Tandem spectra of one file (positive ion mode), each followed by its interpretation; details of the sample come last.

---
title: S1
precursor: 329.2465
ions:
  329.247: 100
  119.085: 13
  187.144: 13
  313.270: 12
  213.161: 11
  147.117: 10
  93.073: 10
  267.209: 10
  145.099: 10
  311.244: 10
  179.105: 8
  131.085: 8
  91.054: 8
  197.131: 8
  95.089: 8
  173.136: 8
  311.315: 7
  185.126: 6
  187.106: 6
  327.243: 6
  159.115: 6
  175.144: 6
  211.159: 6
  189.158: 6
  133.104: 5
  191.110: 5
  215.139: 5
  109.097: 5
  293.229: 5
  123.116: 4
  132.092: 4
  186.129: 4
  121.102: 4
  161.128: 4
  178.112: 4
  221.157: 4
Best ion formula, uncertain: C22H33O2+. Observed at 10.3 min.

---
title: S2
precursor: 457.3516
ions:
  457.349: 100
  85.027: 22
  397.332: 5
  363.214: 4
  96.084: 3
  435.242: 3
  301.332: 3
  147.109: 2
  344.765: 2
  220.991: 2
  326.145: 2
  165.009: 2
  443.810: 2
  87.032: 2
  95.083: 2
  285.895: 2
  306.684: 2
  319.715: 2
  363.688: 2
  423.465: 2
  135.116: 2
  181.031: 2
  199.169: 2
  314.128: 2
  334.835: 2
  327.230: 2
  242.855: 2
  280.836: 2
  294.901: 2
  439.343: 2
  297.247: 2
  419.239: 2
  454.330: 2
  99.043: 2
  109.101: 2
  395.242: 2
Best ion formula, uncertain: C26H49O6+. Estimated probability 0.59. Observed at 10.3 min.
Fragment ions: 457.349 = precursor; 439.343 = C26H47O5+ loss of H2O; 397.332 = C24H45O4+ loss of C2H4O2; 199.169 = C12H23O2+; 135.116 = C10H15+; 109.101 = C8H13+; 99.043 = C5H7O2+; 85.027 = C4H5O2+

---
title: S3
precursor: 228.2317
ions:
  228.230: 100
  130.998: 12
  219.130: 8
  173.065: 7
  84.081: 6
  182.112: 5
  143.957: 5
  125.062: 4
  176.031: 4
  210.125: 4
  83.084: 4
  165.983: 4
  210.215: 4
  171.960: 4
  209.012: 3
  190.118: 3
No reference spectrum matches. No formula scored well. Low-mass fragments fit 84.081 C5H10N+, 83.084 C6H11+. Commonly read as 84.081 (lysine or pipecolate immonium), though other structures fit. Observed at 10.4 min.

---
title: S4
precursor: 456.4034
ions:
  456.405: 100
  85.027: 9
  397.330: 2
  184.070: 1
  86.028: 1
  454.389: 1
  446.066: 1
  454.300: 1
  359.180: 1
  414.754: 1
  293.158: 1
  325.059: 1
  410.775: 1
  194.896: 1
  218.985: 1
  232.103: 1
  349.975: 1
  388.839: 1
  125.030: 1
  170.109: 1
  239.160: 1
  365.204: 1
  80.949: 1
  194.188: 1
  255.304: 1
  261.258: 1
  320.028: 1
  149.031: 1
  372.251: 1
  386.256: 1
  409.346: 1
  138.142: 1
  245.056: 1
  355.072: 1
Best ion formula, uncertain: C27H54NO4+. Class: Fatty Acyls. Estimated probability 0.85. Observed at 10.4 min.
Fragment ions: 456.405 = precursor; 397.330 = C24H45O4+ loss of C3H9N; 255.304 = C18H39+; 194.188 = C13H24N+; 85.027 = C4H5O2+

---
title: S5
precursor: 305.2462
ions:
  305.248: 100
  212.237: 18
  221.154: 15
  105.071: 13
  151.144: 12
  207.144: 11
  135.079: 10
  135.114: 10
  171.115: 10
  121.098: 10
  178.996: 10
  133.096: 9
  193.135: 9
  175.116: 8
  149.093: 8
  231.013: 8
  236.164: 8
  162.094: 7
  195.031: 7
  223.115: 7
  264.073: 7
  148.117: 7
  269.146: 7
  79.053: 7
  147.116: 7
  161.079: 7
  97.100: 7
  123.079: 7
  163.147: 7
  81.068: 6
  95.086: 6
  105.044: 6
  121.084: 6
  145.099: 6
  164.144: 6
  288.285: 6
Best ion formula, uncertain: C20H33O2+. Observed at 10.4 min.

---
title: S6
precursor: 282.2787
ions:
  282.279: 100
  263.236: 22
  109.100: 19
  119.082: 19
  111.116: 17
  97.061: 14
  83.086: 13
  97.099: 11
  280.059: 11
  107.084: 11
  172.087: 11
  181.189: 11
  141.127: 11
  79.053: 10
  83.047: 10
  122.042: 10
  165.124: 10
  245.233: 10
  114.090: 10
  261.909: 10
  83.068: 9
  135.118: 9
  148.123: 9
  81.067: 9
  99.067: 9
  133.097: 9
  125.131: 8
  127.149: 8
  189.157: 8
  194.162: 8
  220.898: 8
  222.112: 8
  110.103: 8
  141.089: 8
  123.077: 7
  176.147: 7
Best ion formula, uncertain: C18H36NO+. Observed at 10.4 min.

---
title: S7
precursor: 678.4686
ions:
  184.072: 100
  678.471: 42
Likely formula C35H68NO9P ([M+H]+, ion C35H69NO9P+). Class: Glycerophospholipids. This scan alone may not settle the call. Estimated probability 0.74. Observed at 10.5 min.
Fragment ions: 678.471 = precursor; 184.072 = C5H15NO4P+

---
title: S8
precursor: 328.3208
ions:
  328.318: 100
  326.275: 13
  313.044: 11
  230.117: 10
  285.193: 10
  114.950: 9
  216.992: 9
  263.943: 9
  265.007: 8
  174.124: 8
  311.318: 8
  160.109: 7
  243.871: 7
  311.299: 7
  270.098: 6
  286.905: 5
Best ion formula, uncertain: C20H42NO2+. Observed at 10.6 min.

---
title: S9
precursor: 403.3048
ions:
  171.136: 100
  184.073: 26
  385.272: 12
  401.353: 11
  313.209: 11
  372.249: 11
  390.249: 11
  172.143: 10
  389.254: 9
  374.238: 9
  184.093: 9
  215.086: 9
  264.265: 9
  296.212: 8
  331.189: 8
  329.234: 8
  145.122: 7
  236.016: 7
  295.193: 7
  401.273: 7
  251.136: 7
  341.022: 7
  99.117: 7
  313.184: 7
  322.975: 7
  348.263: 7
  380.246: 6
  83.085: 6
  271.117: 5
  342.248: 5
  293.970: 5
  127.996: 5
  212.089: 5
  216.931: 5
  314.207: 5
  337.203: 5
Best ion formula, uncertain: C22H43O6+. Estimated probability 0.69. Observed at 10.6 min.
Candidates for C22H42O6 [M+H]+, with the chance of each: Triethylene glycol bis(2-ethylhexanoate), CCCCC(CC)C(=O)OCCOCCOCCOC(=O)C(CC)CCCC, p=0.14; not listed, p=0.86
Fragment ions: 171.136 = C10H19O2+; 145.122 = C8H17O2+; 99.117 = C7H15+; 83.085 = C6H11+

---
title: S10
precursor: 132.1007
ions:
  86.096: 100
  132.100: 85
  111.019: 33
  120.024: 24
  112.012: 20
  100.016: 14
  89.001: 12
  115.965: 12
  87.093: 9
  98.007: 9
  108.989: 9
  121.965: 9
Composition C6H14NO2+; not identified further. This scan alone may not settle the call. Observed at 10.7 min.

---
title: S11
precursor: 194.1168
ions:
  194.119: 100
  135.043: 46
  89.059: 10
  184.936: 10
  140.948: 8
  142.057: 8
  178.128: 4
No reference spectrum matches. Tentative formulas, best first: C11H16NO2+, score 0.14. Neutral losses: C3H9N to 135.043. Low-mass fragments fit 89.059 C4H9O2+. Commonly read as 89.059 (polyethylene glycol unit), though other structures fit. Observed at 10.7 min.

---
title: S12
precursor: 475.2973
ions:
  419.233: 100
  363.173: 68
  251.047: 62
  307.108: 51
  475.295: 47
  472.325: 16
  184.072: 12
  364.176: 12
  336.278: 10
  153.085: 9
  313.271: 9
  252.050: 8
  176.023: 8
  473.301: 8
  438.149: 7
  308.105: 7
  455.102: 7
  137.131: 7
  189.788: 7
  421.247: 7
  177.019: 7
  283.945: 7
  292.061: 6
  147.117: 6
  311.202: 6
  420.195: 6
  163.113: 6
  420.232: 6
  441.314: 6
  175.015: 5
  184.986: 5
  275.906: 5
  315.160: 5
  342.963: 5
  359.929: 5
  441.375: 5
Best ion formula, uncertain: C28H44O4P+. Estimated probability 0.57. Observed at 10.7 min.
Candidates for C28H43O4P [M+H]+, with the chance of each: CC(C)(C)CC(C)(C)c1ccc(OP(=O)(O)Oc2ccc(C(C)(C)CC(C)(C)C)cc2)cc1, p=0.07; bis(2,4-ditert-butylphenyl) hydrogen phosphate, CC(C)(C)c1ccc(OP(=O)(O)Oc2ccc(C(C)(C)C)cc2C(C)(C)C)c(C(C)(C)C)c1, p=0.05; not listed, p=0.88
Fragment ions: 475.295 = precursor; 421.247 = C24H38O4P+ loss of C4H6; 419.233 = C24H36O4P+ loss of C4H8; 363.173 = C20H28O4P+; 307.108 = C16H20O4P+; 175.015 = C6H8O4P+; 147.117 = C11H15+; 137.131 = C10H17+

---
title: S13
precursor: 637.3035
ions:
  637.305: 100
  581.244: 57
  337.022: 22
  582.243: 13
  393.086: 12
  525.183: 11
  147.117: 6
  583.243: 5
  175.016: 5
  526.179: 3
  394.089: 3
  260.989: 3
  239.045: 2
Best ion formula, uncertain: C33H51O8P2+. Estimated probability 0.58. Observed at 10.7 min.
Candidates for C33H50O8P2 [M+H]+, with the chance of each: CC(C)(C)c1ccc(OP2(=O)OCC3(CO2)COP(=O)(Oc2ccc(C(C)(C)C)cc2C(C)(C)C)OC3)c(C(C)(C)C)c1, p=0.40; not listed, p=0.60
Fragment ions: 637.305 = precursor; 581.244 = C29H43O8P2+ loss of C4H8; 393.086 = C15H23O8P2+; 260.989 = C5H11O8P2+; 147.117 = C11H15+

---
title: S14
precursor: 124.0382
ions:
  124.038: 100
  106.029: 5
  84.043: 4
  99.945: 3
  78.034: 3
Best ion formula, uncertain: C6H6NO2+. Estimated probability 0.54. Observed at 10.8 min.
Candidates for C6H5NO2 [M+H]+, with the chance of each: Picolinic acid, O=C(O)c1ccccn1, p=0.48; not listed, p=0.52
Fragment ions: 124.038 = precursor; 106.029 = C6H4NO+ loss of H2O; 78.034 = C5H4N+ loss of CH2O2

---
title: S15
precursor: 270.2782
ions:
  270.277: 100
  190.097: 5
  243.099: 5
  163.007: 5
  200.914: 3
Best ion formula, uncertain: C17H36NO+. This scan alone may not settle the call. Observed at 10.9 min.

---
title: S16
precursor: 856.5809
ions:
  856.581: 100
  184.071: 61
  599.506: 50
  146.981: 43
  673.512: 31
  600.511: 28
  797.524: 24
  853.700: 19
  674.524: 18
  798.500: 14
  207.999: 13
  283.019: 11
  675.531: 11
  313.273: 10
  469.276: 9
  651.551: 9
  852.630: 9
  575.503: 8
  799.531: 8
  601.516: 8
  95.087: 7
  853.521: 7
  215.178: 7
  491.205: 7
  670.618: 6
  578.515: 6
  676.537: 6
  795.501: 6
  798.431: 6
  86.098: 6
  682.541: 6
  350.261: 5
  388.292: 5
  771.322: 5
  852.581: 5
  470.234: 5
A weak lead: PC 42:8;O, C50H84NO9P, [M+H-H2O]+. Estimated probability 0.58. Observed at 10.9 min.
Fragment ions: 856.581 = precursor; 798.500 = C46H73NO8P+ loss of C4H10; 575.503 = C37H67O4+; 313.273 = C19H37O3+; 215.178 = C16H23+; 207.999 = C5H7NO6P+; 184.071 = C5H15NO4P+

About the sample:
Organism or sample type: Mus musculus
Acquired on: maXis
Health: autism spectrum disorder model
Data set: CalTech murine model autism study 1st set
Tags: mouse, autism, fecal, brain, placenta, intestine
